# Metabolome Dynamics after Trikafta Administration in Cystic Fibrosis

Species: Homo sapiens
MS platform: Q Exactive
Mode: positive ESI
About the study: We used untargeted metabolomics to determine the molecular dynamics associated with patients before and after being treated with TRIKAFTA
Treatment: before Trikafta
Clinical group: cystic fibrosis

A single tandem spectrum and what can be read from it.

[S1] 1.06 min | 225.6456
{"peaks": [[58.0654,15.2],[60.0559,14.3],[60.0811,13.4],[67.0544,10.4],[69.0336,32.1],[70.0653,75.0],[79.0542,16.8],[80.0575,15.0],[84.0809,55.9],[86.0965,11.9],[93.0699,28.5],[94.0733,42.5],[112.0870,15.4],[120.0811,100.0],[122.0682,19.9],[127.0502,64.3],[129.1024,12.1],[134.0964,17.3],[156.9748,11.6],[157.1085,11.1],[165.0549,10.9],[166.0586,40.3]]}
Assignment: No confident match or formula.
